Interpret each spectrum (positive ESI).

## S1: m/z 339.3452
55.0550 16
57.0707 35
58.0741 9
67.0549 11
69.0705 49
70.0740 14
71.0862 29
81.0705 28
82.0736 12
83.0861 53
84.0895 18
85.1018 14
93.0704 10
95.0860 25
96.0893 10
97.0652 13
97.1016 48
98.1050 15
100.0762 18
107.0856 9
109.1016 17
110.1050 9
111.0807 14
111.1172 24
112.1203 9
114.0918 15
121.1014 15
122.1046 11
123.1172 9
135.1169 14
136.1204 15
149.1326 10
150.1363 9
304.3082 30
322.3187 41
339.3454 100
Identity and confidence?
A weak lead: FA 22:1 amide, C22H43NO, [M+H]+. What was isolated is the M+1 isotope of that ion. Estimated probability 0.91. Elutes at 995 s.

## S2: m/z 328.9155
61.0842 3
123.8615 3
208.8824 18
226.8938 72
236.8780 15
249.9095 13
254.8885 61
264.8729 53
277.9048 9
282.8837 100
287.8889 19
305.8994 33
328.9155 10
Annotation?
Reads as inorganic or metal-containing ion. Estimated probability 0.80. Elutes at 739 s.

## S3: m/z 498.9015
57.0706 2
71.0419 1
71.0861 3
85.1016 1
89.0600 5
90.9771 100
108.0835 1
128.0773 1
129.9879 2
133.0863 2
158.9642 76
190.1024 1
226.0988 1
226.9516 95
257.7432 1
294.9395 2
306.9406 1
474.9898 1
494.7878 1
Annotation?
Probably not a sample metabolite as such: salt cluster ion, C7H3O10F6Na6+. Estimated probability 0.96. Elutes at 938 s.

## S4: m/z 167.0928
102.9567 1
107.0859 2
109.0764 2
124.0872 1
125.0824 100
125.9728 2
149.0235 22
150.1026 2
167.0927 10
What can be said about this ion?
C7H11N4O+; most likely C7H10N4O as [M+H]+. No structure assigned. Likely class: Organonitrogen compounds. Estimated probability 0.78. Elutes at 752 s.
Annotated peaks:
- 125.0824 = C5H9N4+ loss of C2H2O
- 167.0927 = C7H11N4O+ (precursor)
Candidates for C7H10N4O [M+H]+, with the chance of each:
- CC(=O)Nc1nc(C)nc(C)n1 (in silico) 0.13
- CC(=O)Nc1nnc(C)c(C)n1 (in silico) 0.08
- none of these 0.79

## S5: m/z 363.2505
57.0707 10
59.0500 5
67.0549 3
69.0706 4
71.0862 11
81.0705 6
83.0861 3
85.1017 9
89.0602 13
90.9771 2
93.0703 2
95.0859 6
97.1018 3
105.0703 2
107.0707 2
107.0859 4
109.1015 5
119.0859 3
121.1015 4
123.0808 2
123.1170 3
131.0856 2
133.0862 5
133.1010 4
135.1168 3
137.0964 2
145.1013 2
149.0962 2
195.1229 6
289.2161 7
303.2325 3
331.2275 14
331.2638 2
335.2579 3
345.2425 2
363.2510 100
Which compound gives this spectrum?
C20H36NaO4+; most likely C20H36O4 as [M+Na]+. No structure assigned. This ion alone may not settle the call. Estimated probability 0.73. Elutes at 659 s.
Annotated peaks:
- 57.0707 = C4H9+
- 59.0500 = C3H7O+
- 67.0549 = C5H7+
- 69.0706 = C5H9+
- 71.0862 = C5H11+
- 81.0705 = C6H9+
- 83.0861 = C6H11+
- 85.1017 = C6H13+
- 93.0703 = C7H9+
- 95.0859 = C7H11+
- 97.1018 = C7H13+
- 105.0703 = C8H9+
- 107.0707 = C4H11O3+
- 107.0859 = C8H11+
- 109.1015 = C8H13+
- 119.0859 = C9H11+
- 121.1015 = C9H13+
- 123.0808 = C8H11O+
- 123.1170 = C9H15+
- 131.0856 = C10H11+
- 133.1010 = C10H13+
- 135.1168 = C10H15+
- 137.0964 = C9H13O+
- 145.1013 = C11H13+
- 149.0962 = C10H13O+
- 303.2325 = C20H31O2+ loss of H5NaO2
- 363.2510 = C20H36NaO4+ (precursor)

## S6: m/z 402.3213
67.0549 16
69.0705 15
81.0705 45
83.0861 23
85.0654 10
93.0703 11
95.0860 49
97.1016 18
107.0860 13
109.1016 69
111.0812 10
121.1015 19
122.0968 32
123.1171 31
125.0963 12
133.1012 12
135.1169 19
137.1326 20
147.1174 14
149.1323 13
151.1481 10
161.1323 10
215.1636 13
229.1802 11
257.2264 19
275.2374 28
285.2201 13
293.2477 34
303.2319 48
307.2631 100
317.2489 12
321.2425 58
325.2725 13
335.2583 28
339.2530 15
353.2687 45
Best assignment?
Composition C22H44NO5+; not identified further. Estimated probability 1.00. Elutes at 671 s.
Annotated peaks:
- 67.0549 = C5H7+
- 69.0705 = C5H9+
- 81.0705 = C6H9+
- 83.0861 = C6H11+
- 85.0654 = C5H9O+
- 93.0703 = C7H9+
- 95.0860 = C7H11+
- 97.1016 = C7H13+
- 107.0860 = C8H11+
- 109.1016 = C8H13+
- 111.0812 = C7H11O+
- 121.1015 = C9H13+
- 123.1171 = C9H15+
- 125.0963 = C8H13O+
- 133.1012 = C10H13+
- 135.1169 = C10H15+
- 137.1326 = C10H17+
- 147.1174 = C11H15+
- 149.1323 = C11H17+
- 151.1481 = C11H19+
- 161.1323 = C12H17+
- 229.1802 = C13H25O3+
- 257.2264 = C19H29+
- 275.2374 = C19H31O+
- 293.2477 = C19H33O2+
- 303.2319 = C20H31O2+ loss of C2H13NO3
- 317.2489 = C21H33O2+ loss of CH11NO3
- 321.2425 = C20H33O3+ loss of C2H11NO2
- 335.2583 = C21H35O3+ loss of CH9NO2

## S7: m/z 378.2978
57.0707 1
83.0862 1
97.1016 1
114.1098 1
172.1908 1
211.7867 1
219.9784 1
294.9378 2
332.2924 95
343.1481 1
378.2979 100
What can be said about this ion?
C21H41NNaO3+; most likely C21H41NO3 as [M+Na]+. No structure assigned. Elutes at 938 s.

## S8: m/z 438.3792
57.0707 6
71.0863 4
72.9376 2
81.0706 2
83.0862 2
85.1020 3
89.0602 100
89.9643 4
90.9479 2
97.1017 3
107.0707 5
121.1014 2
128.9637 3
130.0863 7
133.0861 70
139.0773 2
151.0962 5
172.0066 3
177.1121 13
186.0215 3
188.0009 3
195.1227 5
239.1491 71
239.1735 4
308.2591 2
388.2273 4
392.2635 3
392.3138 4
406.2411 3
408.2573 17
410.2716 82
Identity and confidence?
C23H52NO6+; most likely C23H48O6 as [M+NH4]+. No structure assigned. Likely class: Organooxygen compounds. Estimated probability 0.89. Elutes at 736 s.
Annotated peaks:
- 57.0707 = C4H9+
- 71.0863 = C5H11+
- 107.0707 = C4H11O3+
- 151.0962 = C6H15O4+
- 195.1227 = C8H19O5+
- 239.1491 = C10H23O6+
Candidates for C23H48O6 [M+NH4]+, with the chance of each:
- 2-[2-[2-[2-(2-tridecoxyethoxy)ethoxy]ethoxy]ethoxy]ethanol, CCCCCCCCCCCCCOCCOCCOCCOCCOCCO 0.20
- CCCCCCCCCCCC(C)OCCOCCOCCOCCOCCO (in silico) 0.11
- none of these 0.69

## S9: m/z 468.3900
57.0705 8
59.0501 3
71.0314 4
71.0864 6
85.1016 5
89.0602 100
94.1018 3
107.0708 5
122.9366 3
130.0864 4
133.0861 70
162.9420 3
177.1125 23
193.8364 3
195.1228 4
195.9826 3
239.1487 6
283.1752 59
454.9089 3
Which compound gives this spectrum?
C24H54NO7+; most likely C24H50O7 as [M+NH4]+. No structure assigned. Likely class: Organooxygen compounds. Estimated probability 0.83. Elutes at 772 s.
Annotated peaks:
- 57.0705 = C4H9+
- 71.0864 = C5H11+
- 85.1016 = C6H13+
- 107.0708 = C4H11O3+
- 195.1228 = C8H19O5+
- 239.1487 = C10H23O6+
- 283.1752 = C12H27O7+
Candidates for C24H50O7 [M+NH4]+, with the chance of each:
- Hexaethylene glycol monododecyl ether, CCCCCCCCCCCCOCCOCCOCCOCCOCCOCCO 0.21
- CCCCCCCCCCC(C)OCCOCCOCCOCCOCCOCCO (in silico) 0.05
- none of these 0.74

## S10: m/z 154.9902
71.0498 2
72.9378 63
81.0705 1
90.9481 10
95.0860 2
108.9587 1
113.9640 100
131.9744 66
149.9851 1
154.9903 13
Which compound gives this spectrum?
Reads as inorganic or metal-containing ion. Estimated probability 0.80. Elutes at 681 s.

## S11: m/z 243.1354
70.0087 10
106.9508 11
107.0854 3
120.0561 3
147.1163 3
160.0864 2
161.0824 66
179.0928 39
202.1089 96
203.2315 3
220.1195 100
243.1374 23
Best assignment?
Composition C12H15N6+; not identified further. This ion alone may not settle the call. Estimated probability 0.98. Elutes at 906 s.
Annotated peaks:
- 161.0824 = C8H9N4+ loss of C4H6N2
- 202.1089 = C10H12N5+ loss of C2H3N
- 243.1374 = C12H15N6+ (precursor)

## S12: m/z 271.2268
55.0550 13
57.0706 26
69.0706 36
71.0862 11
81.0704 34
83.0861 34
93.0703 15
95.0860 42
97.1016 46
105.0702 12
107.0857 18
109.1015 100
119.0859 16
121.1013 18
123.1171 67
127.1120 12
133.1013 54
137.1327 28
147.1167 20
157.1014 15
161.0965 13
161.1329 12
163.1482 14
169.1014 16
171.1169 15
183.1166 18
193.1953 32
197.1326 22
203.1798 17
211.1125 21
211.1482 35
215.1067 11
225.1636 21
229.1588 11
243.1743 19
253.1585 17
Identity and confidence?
C16H31O3+; most likely C16H30O3 as [M+H]+. No structure assigned. Estimated probability 0.86. Elutes at 632 s.
Annotated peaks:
- 55.0550 = C4H7+
- 57.0706 = C4H9+
- 69.0706 = C5H9+
- 71.0862 = C5H11+
- 81.0704 = C6H9+
- 83.0861 = C6H11+
- 93.0703 = C7H9+
- 95.0860 = C7H11+
- 97.1016 = C7H13+
- 105.0702 = C8H9+
- 107.0857 = C8H11+
- 109.1015 = C8H13+
- 119.0859 = C9H11+
- 121.1013 = C9H13+
- 123.1171 = C9H15+
- 127.1120 = C8H15O+
- 133.1013 = C10H13+
- 137.1327 = C10H17+
- 147.1167 = C11H15+
- 193.1953 = C14H25+ loss of C2H6O3
- 203.1798 = C15H23+ loss of CH8O3

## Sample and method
Source given for the study: dissolved organic matter
Mass spectrometer: Q Exactive Plus
Preparation in this study: Solid-phase extraction (PPL) of DOM; LC-MS/MS on Q Exactive Plus, positive mode, MS2 acquisition.
Material: dissolved organic matter, PPL extract
Study: NIOZ data for DOM interlaboratory study
Accession: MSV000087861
